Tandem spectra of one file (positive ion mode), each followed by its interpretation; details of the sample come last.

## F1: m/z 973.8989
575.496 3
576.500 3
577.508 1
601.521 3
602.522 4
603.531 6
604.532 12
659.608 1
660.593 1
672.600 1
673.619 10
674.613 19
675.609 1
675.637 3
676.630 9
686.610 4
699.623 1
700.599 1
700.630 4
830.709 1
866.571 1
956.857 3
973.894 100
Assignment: Ion formula probably C62H118NO6+. What was isolated is the M+1 isotope of that ion. Estimated probability 0.69. It comes off at 11.3 min.

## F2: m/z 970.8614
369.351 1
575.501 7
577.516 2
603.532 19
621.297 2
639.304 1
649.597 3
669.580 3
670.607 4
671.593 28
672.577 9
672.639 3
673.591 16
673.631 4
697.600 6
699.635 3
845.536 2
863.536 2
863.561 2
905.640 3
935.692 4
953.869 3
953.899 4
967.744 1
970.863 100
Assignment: Ion formula probably C62H114NO6+. What was isolated is the M+2 isotope of that ion. Estimated probability 0.69. It comes off at 11.3 min.

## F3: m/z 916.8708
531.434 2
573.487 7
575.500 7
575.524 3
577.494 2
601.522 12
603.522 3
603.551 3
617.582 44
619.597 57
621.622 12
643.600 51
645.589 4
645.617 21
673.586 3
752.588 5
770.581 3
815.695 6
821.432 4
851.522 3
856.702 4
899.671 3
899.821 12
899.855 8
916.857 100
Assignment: Ion formula probably C59H114NO5+. Class: Glycerolipids. Estimated probability 0.81. It comes off at 11.4 min.
Peak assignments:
- 575.500: C37H67O4+
- 617.582: C41H77O3+
- 621.622: C41H81O3+
- 643.600: C43H79O3+
- 645.617: C43H81O3+

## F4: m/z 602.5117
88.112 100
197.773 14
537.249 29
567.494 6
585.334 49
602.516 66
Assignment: Ion formula probably C38H68NO4+. Estimated probability 0.64. It comes off at 11.8 min.
Peak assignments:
- 88.112: C5H14N+
- 602.516: precursor

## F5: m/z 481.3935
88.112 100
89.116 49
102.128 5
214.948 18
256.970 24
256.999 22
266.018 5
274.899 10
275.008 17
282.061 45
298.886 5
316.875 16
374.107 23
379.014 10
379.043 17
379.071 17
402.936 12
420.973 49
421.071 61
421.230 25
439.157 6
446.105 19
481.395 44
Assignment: By mass alone: 102.128 C6H16N+, 88.112 C5H14N+. It comes off at 11.8 min.

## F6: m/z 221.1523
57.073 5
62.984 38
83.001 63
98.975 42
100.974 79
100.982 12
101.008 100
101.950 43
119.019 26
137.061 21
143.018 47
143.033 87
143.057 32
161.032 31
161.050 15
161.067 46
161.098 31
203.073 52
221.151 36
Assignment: Ion formula probably C14H21O2+. The call may need more than this one scan. Much of the strong signal is not assigned to this ion. It comes off at 12.1 min.

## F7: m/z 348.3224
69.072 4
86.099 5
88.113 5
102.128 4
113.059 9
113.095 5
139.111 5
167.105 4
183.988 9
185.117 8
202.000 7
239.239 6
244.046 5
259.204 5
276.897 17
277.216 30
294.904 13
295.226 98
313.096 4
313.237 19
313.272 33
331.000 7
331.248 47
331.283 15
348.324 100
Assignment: Ion formula probably C23H42NO+. The call may need more than this one scan. Much of the strong signal is not assigned to this ion. It comes off at 13.1 min.

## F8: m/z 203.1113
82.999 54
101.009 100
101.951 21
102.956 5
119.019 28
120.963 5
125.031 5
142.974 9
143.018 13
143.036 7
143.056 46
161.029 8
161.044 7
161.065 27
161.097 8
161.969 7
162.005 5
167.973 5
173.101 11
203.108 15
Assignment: Neutral losses: CH2O to 173.101, C3H6 to 161.065. It comes off at 14.1 min.

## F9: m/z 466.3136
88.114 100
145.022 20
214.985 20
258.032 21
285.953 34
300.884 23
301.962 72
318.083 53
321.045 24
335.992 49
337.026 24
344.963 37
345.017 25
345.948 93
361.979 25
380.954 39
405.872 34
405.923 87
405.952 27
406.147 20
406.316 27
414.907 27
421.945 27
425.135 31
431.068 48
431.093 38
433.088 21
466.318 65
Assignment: Ion formula probably C26H44NO6+. Much of the strong signal is not assigned to this ion. It comes off at 15.4 min.

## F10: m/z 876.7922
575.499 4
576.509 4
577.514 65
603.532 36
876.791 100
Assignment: Ion formula probably C55H104NO6+. What was isolated is the M+2 isotope of that ion. It comes off at 15.5 min.

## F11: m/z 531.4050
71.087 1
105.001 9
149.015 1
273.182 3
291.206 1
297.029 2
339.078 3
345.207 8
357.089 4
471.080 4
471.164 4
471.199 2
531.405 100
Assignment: Likely CCCCCCCCCCCCOC(=O)CCSCCC(=O)OCCCCCCC(O)CCCCC or a close isomer (C30H58O5S, [M+H]+). It comes off at 15.7 min.

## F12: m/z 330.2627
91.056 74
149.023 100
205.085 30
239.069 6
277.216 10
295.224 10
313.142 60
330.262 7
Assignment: Composition C18H36NO4+; not identified further. It comes off at 18.5 min.

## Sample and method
Species: Homo sapiens
Study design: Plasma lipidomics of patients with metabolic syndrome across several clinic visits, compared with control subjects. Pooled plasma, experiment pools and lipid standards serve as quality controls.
Sample metadata: clinical group: metabolic syndrome; time: visit 1; material: plasma
Data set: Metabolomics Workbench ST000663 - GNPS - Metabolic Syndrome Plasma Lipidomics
